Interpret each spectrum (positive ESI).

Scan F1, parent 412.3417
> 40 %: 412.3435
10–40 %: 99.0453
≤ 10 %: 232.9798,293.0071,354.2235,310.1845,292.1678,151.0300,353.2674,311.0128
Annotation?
Best ion formula, uncertain: C24H46NO4+. RT = 1.3 min

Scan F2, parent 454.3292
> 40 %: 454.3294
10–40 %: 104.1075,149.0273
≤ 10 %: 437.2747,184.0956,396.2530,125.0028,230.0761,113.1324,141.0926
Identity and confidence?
By mass alone: 141.0926 C8H13O2+, 113.1324 C8H17+, 104.1075 C5H14NO+. Possible markers: 104.1075 (choline). Formula: undetermined. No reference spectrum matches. RT = 1.3 min

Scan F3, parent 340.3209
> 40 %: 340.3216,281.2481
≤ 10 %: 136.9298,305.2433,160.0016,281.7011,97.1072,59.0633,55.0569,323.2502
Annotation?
Losses from the precursor: C3H9N to 281.2481. Formula candidates: C21H42NO2+ (33% of fragment height). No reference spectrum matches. RT = 1.4 min

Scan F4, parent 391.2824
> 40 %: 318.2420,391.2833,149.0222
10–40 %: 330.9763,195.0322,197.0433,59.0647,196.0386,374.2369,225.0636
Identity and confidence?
Best ion formula, uncertain: C24H39O4+. RT = 1.4 min

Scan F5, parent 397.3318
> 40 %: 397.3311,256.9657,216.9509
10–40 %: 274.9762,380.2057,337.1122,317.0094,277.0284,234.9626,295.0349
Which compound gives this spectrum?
Formula: undetermined. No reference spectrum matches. RT = 1.5 min

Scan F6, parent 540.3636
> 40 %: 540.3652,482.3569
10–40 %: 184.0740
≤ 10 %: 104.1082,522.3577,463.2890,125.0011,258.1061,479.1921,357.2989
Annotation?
Best ion formula, uncertain: C26H55NO8P+. RT = 1.9 min

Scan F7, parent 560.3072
> 40 %: 560.3132 [C26H52KNO7P+ precursor]
10–40 %: 501.2400 [C23H43KO7P+ loss of C3H9N]
≤ 10 %: 502.2893,104.1047,502.3392,500.1937,499.1842,518.2008,458.1891,501.2190
Best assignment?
Best ion formula, uncertain: C26H52KNO7P+. This ion alone may not settle the call. RT = 1.9 min

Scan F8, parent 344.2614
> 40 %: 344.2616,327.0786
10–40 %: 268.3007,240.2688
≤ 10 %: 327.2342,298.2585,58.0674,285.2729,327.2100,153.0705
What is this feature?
C19H38NO2S+; most likely C19H37NO2S as [M+H]+. No structure assigned. RT = 1.9 min

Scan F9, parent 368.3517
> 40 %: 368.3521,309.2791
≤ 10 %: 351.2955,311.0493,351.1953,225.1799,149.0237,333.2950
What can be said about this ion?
Losses from the precursor: C3H9N to 309.2791. Formula candidates: C23H46NO2+ (31% of fragment height). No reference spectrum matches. RT = 2.0 min

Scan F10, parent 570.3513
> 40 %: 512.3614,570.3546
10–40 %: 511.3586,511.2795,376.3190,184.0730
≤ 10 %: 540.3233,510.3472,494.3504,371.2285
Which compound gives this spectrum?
Ion formula C28H54NNaO7P+; adduct and structure open. RT = 2.0 min

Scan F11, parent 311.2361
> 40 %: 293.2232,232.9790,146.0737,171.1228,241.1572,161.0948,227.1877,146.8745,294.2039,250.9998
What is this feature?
Formula: undetermined. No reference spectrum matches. RT = 2.2 min

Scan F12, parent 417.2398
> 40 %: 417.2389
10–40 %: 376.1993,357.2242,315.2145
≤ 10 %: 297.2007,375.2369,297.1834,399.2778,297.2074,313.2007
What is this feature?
Best ion formula, uncertain: C23H38KO4+. This ion alone may not settle the call. RT = 2.3 min

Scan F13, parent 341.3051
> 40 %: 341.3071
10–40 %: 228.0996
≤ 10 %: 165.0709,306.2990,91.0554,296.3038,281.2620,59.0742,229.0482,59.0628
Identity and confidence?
Best ion formula, uncertain: C21H41O3+. This scan alone may not settle the call. RT = 2.3 min

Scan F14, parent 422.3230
> 40 %: 405.3026 [C25H41O4+ loss of NH3],313.2527 [C22H33O+ loss of C3H11NO3]
10–40 %: 422.3282 [C25H44NO4+ precursor],387.2979,195.0295,133.1010 [C10H13+],295.2359,147.1165 [C11H15+],121.1001,201.1629 [C15H21+]
What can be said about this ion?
C25H44NO4+; most likely C25H40O4 as [M+NH4]+. No structure assigned. Class: Glycerolipids. RT = 2.4 min

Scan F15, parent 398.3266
> 40 %: 381.3010 [C23H41O4+ loss of NH3],289.2525 [C20H33O+ loss of C3H11NO3],398.3275 [C23H44NO4+ precursor]
10–40 %: 363.2883 [C23H39O3+ loss of H2O + NH3],271.2437 [C20H31+ loss of C3H13NO4],95.0865 [C7H11+],173.1347
≤ 10 %: 191.1822,131.0848 [C10H11+],133.1017 [C10H13+]
Annotation?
C23H44NO4+; most likely C23H40O4 as [M+NH4]+. No structure assigned. RT = 2.6 min

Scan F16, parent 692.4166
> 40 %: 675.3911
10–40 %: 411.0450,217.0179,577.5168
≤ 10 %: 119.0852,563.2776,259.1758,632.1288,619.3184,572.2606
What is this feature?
Losses from the precursor: NH3 to 675.3911. Formula: undetermined. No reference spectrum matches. RT = 2.7 min

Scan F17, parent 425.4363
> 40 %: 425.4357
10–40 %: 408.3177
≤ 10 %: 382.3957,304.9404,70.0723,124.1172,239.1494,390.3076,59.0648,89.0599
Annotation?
By mass alone: 89.0599 C4H9O2+. Possible markers: 89.0599 (polyethylene glycol unit). Formula: undetermined. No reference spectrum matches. RT = 2.9 min

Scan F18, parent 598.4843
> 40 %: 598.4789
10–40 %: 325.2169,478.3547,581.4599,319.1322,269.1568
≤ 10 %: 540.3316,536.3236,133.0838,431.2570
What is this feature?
Losses from the precursor: NH3 to 581.4599. Formula: undetermined. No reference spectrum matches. RT = 3.0 min

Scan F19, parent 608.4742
> 40 %: 309.2779 [C20H37O2+],608.4695 [C32H66NO9+ precursor]
10–40 %: 591.4490 [C32H63O9+ loss of NH3],591.4178
≤ 10 %: 488.0164,411.3808,548.0285,184.0750 [C12H10NO+],590.3572,547.7460
What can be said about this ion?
Best ion formula, uncertain: C32H66NO9+. RT = 3.1 min

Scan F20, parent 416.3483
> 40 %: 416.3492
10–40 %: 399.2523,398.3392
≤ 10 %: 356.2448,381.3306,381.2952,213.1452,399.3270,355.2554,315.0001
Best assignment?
Losses from the precursor: H2O to 398.3392. Formula: undetermined. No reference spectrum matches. RT = 3.4 min

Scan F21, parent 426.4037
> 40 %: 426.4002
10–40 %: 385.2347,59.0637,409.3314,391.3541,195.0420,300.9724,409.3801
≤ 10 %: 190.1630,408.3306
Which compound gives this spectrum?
Losses from the precursor: NH3 to 409.3801. Formula: undetermined. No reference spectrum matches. RT = 3.4 min

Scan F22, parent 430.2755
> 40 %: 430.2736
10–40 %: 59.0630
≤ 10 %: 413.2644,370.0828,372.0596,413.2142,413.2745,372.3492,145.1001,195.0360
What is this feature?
Best ion formula, uncertain: C24H41NNaO2S+. This ion alone may not settle the call. RT = 3.5 min

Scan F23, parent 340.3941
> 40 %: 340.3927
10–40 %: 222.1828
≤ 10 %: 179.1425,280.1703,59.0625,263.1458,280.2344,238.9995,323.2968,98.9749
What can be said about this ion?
Formula: undetermined. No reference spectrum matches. RT = 3.6 min

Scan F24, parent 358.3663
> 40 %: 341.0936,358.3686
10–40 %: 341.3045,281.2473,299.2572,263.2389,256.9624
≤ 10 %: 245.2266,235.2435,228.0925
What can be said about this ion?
Best ion formula, uncertain: C22H48NO2+. This spectrum alone may not be enough to confirm it. Some main peaks are unassigned, so the spectrum may be mixed. RT = 3.6 min

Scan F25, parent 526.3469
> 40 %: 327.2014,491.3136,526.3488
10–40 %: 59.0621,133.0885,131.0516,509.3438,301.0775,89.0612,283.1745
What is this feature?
Losses from the precursor: H2O + NH3 to 491.3136. By mass alone: 89.0612 C4H9O2+. Formula: undetermined. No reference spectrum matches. RT = 3.8 min

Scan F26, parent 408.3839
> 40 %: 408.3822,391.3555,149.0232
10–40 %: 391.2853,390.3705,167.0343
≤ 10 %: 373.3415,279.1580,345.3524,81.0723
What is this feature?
Formula: undetermined. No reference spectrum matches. RT = 3.8 min

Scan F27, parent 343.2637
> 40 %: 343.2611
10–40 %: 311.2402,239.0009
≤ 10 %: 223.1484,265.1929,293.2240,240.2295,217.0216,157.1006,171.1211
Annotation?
Losses from the precursor: CH4O to 311.2402. Formula: undetermined. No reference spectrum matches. RT = 3.9 min

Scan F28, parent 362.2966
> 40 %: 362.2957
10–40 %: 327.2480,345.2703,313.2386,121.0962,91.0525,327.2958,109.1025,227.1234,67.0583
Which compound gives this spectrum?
Losses from the precursor: NH3 to 345.2703. By mass alone: 109.1025 C8H13+. Formula: undetermined. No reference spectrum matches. RT = 3.9 min

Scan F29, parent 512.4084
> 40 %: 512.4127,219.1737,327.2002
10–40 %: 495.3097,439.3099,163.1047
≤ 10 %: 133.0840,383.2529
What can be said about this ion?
Best ion formula, uncertain: C33H54NO3+. RT = 4.1 min

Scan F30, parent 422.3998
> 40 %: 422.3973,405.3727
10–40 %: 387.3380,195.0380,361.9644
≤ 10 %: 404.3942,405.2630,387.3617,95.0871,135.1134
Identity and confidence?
Formula candidates: C27H52NO2+ (46% of fragment height). If C27H52NO2+: peaks explained: 405.3727 C27H49O2+, 387.3617 C27H47O+, 95.0871 C7H11+. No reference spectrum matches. RT = 4.2 min

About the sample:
Source: Mus musculus
Run details: material: Kidney; method: positive ion mode; genotype: db/db diabetic; health: diabetic
Project: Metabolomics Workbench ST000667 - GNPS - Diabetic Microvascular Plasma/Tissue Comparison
Keywords: Metabolomics Workbench, ST000667, MS analysis
